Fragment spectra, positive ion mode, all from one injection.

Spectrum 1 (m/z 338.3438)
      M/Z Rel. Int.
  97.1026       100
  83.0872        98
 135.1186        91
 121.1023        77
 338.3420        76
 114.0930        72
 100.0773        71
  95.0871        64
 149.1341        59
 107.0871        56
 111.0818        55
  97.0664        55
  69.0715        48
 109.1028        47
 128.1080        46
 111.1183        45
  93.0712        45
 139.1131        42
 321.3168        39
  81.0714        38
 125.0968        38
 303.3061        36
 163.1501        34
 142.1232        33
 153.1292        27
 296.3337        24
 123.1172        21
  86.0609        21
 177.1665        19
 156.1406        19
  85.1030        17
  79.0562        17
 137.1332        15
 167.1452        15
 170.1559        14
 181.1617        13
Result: Ion formula C22H44NO+; adduct and structure open. This scan alone may not settle the call. Much of the strong signal is not assigned to this ion. It comes off at 555 s.

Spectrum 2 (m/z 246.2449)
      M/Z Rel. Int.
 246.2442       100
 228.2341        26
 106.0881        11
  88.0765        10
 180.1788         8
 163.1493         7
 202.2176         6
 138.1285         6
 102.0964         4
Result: Tentative composition C14H32NO2+. This scan alone may not settle the call. It comes off at 274 s.

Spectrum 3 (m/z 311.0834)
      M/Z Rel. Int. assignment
 156.0784       100
 108.0466        38 C3H10NOS+
 156.0127        32
 311.0824        15 C12H15N4O4S+ (precursor)
 154.0625        13 C8H10O3+•
  92.0515        12 C3H10NS+
 245.1063         9
 218.0248         7
 173.0594         7
 157.0830         6
 141.0556         6 C7H9O3+
 155.0711         6 C8H11O3+
 230.0803         6
 157.0500         4
 109.0475         3
 127.0501         3
  93.0574         3
 246.1104         3
 157.0142         3
 158.0091         2
Result: Likely Sulfadimethoxine, COc1cc(NS(=O)(=O)c2ccc(N)cc2)nc(OC)n1 (C12H14N4O4S, [M+H]+). Estimated probability 0.79. It comes off at 234 s.
Candidates for C12H14N4O4S [M+H]+, with the chance of each: 0.79 Sulfadimethoxine, COc1cc(NS(=O)(=O)c2ccc(N)cc2)nc(OC)n1 | 0.09 sulphamoprine, COc1cc(OC)nc(NS(=O)(=O)c2ccc(N)cc2)n1 | 0.05 Sulfadoxine, COc1ncnc(NS(=O)(=O)c2ccc(N)cc2)c1OC | 0.07 none of these

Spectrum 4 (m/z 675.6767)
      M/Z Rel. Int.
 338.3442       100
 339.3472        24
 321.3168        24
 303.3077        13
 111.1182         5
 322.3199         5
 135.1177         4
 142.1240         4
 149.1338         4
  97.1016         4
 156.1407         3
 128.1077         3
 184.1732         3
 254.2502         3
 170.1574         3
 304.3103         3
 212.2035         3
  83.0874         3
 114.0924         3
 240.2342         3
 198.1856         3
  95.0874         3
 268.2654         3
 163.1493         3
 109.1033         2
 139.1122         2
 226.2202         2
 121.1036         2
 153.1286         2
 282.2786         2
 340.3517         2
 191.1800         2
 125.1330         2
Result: Ion formula C44H87N2O2+; adduct and structure open. This scan alone may not settle the call. It comes off at 555 s.

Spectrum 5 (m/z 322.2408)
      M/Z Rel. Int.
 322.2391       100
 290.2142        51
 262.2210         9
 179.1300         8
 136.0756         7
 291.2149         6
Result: Formula candidates: C16H36NO3S+ (71% of fragment height). Neutral losses: CH4O to 290.2142. It comes off at 289 s.

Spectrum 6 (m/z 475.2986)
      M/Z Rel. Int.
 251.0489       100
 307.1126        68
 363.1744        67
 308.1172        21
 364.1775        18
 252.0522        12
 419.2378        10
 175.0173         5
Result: Ion C28H44O4P+, likely [M+H]+ of C28H43O4P; structure open. It comes off at 481 s.

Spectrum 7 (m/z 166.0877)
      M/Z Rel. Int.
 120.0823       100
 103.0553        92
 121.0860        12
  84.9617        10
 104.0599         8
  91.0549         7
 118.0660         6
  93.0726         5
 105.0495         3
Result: Tentative composition C9H12NO2+. This scan alone may not settle the call. It comes off at 32 s.

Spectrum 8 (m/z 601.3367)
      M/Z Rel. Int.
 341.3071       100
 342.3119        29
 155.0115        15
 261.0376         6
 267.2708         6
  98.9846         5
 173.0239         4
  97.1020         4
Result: Ion formula C27H54O12P+; adduct and structure open. It comes off at 419 s.

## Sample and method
Source: Mus musculus
MS platform: impact
Sample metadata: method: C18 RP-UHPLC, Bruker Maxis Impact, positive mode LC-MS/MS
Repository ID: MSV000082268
